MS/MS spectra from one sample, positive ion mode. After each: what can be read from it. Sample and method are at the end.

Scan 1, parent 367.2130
mz 207.100 abund 100 = C10H16NaO3+; mz 333.204 abund 36; mz 208.103 abund 22; mz 334.204 abund 18; mz 221.116 abund 15 = C11H18NaO3+; mz 261.104 abund 12; mz 315.190 abund 11; mz 279.120 abund 10 = C13H20NaO5+ (C5H12O lost); mz 195.103 abund 10 = C11H15O3+; mz 307.148 abund 9 = C15H24NaO5+ (C3H8O lost); mz 317.207 abund 9; mz 291.196 abund 8; mz 257.198 abund 8; mz 205.122 abund 8
-> Best ion formula, uncertain: C18H32NaO6+. This scan alone may not settle the call. tR 244 s.

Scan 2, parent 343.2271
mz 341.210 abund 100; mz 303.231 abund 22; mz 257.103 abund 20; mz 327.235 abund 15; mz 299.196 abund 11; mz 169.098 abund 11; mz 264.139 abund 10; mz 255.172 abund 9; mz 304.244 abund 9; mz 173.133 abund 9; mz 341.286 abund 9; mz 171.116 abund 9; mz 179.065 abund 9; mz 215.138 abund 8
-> Best ion formula, uncertain: C20H32NaO3+. Another ion of the same compound would help confirm this. tR 397 s.

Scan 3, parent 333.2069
mz 246.159 abund 100; mz 333.203 abund 37 = C18H30NaO4+ (precursor); mz 207.100 abund 28; mz 247.161 abund 17; mz 331.184 abund 13; mz 287.163 abund 12 = C16H24NaO3+ (C2H6O lost); mz 278.147 abund 11; mz 205.118 abund 10 = C11H18NaO2+; mz 243.095 abund 8; mz 288.165 abund 7; mz 206.126 abund 6; mz 217.079 abund 6; mz 229.078 abund 5; mz 145.019 abund 5
-> Best ion formula, uncertain: C18H30NaO4+. tR 329 s.
Structure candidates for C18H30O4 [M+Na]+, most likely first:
- CCC(C)C(=O)CC=CCC1CC1CC(O)C(CC)C(=O)O: 0.06
- ketomycolic acid type-3 (XIII'), CCC(C)C(=O)CC1CC1CC=CCC(O)C(CC)C(=O)O: 0.05
- other: 0.89

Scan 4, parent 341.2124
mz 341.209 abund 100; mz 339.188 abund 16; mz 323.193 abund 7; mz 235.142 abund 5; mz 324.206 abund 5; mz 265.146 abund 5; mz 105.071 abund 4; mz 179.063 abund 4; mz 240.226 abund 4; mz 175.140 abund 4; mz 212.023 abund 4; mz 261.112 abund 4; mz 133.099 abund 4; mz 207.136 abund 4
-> Best ion formula, uncertain: C22H29O3+. This scan alone may not settle the call. tR 315 s.

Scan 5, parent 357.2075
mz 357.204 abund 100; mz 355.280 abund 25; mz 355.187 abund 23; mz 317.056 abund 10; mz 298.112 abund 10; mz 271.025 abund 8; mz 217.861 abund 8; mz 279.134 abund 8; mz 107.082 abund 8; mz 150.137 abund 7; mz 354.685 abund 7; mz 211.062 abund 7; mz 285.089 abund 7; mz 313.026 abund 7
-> Best ion formula, uncertain: C20H30NaO4+. Another ion of the same compound would help confirm this. tR 240 s.

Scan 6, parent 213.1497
mz 181.122 abund 100 = C11H17O2+ (CH4O lost); mz 111.046 abund 31; mz 135.116 abund 23 = C10H15+ (C2H6O3 lost); mz 163.111 abund 23 = C11H15O+ (CH6O2 lost); mz 182.122 abund 15; mz 135.081 abund 14 = C9H11O+ (C3H10O2 lost); mz 195.140 abund 14 = C12H19O2+ (H2O lost); mz 112.046 abund 13; mz 125.059 abund 12 = C7H9O2+ (C5H12O lost); mz 145.102 abund 11 = C11H13+ (CH8O3 lost); mz 174.969 abund 10; mz 213.150 abund 9 = C12H21O3+ (precursor); mz 205.104 abund 8; mz 162.043 abund 8
-> Best ion formula, uncertain: C12H21O3+. tR 271 s.

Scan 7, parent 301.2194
mz 301.217 abund 100 = C20H29O2+ (precursor); mz 299.201 abund 35; mz 145.100 abund 23 = C11H13+; mz 117.069 abund 15 = C9H9+; mz 173.133 abund 15 = C13H17+; mz 159.116 abund 15 = C12H15+; mz 129.070 abund 15 = C10H9+; mz 283.208 abund 14 = C20H27O+ (H2O lost); mz 143.087 abund 12 = C11H11+; mz 131.088 abund 10; mz 133.101 abund 10 = C10H13+; mz 105.069 abund 8 = C8H9+; mz 265.193 abund 8 = C20H25+ (2 H2O lost); mz 171.115 abund 8
-> Best ion formula, uncertain: C20H29O2+. This scan alone may not settle the call. tR 339 s.

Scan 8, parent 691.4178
mz 357.203 abund 100; mz 358.208 abund 26; mz 379.184 abund 16 = C22H28NaO4+; mz 191.068 abund 15; mz 339.190 abund 15 = C20H28NaO3+; mz 151.035 abund 13; mz 230.122 abund 9; mz 373.166 abund 9; mz 231.097 abund 8 = C12H16NaO3+; mz 355.157 abund 7 = C21H23O5+; mz 271.128 abund 6 = C15H20NaO3+; mz 359.213 abund 6; mz 245.115 abund 5; mz 192.074 abund 4
-> Best ion formula, uncertain: C40H60NaO8+. tR 367 s.

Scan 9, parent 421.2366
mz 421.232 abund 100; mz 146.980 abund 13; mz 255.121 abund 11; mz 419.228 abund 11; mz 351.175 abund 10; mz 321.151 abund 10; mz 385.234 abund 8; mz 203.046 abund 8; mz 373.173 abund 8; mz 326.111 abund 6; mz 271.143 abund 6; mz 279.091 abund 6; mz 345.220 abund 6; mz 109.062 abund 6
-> Best ion formula, uncertain: C18H39NaO7P+. This scan alone may not settle the call. tR 369 s.

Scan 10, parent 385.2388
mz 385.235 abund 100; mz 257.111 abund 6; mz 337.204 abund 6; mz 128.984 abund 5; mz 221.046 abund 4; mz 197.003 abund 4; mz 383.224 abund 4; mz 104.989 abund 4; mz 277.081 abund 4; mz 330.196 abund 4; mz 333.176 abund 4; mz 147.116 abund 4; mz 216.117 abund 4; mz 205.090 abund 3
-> Best ion formula, uncertain: C24H33O4+. This scan alone may not settle the call. tR 390 s.

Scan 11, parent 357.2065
mz 270.159 abund 100; mz 357.203 abund 46 = C20H30NaO4+ (precursor); mz 229.119 abund 43; mz 149.056 abund 15 = C7H10NaO2+; mz 355.181 abund 15; mz 230.120 abund 12; mz 190.098 abund 11; mz 272.162 abund 11; mz 203.107 abund 11 = C13H15O2+; mz 271.161 abund 10; mz 287.160 abund 8 = C16H24NaO3+ (C4H6O lost); mz 243.083 abund 7; mz 180.086 abund 7; mz 194.086 abund 7
-> Best ion formula, uncertain: C20H30NaO4+. Another ion of the same compound would help confirm this. tR 332 s.

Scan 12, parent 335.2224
mz 206.128 abund 100; mz 135.077 abund 54 = C7H12NaO+; mz 165.053 abund 53; mz 207.131 abund 18; mz 335.219 abund 17 = C18H32NaO4+ (precursor); mz 161.133 abund 16 = C12H17+; mz 318.206 abund 14; mz 294.236 abund 13; mz 299.200 abund 12; mz 249.145 abund 11 = C13H22NaO3+ (C5H10O lost); mz 238.121 abund 10; mz 59.019 abund 10; mz 253.072 abund 10; mz 234.161 abund 10
-> Best ion formula, uncertain: C18H32NaO4+. This scan alone may not settle the call. tR 365 s.

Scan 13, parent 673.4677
mz 359.218 abund 100 = C22H31O4+; mz 361.235 abund 54 = C22H33O4+; mz 337.235 abund 48 = C20H33O4+; mz 235.130 abund 42 = C14H19O3+; mz 191.068 abund 38; mz 360.222 abund 18; mz 341.207 abund 18; mz 362.237 abund 17; mz 232.144 abund 15; mz 338.238 abund 14; mz 257.111 abund 14; mz 273.146 abund 8 = C17H21O3+; mz 231.097 abund 7; mz 192.071 abund 5
-> Best ion formula, uncertain: C40H65O8+. Another ion of the same compound would help confirm this. tR 401 s.

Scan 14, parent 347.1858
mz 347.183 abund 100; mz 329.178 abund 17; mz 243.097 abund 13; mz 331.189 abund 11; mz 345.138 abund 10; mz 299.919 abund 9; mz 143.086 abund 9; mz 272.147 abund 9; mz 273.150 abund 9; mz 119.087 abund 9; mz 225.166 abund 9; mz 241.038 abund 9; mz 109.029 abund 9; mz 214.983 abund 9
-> Best ion formula, uncertain: C20H27O5+. tR 210 s.

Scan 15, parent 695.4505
mz 361.233 abund 100 = C20H34NaO4+; mz 359.218 abund 54; mz 383.217 abund 44 = C22H32NaO4+; mz 191.067 abund 32 = C9H12NaO3+; mz 385.233 abund 25; mz 360.220 abund 24; mz 381.198 abund 23; mz 271.130 abund 17; mz 232.143 abund 17; mz 362.237 abund 14; mz 273.146 abund 12; mz 192.073 abund 11; mz 135.079 abund 10; mz 341.207 abund 10
-> Best ion formula, uncertain: C40H64NaO8+. This scan alone may not settle the call. tR 401 s.

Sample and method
Organism or sample type: Cyanobacteria
Mass spectrometer: maXis
Preparation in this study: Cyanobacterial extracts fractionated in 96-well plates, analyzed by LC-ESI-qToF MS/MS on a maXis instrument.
This injection: method: LC-ESI-qToF MS/MS, maXis
Title: Cyanobacteria
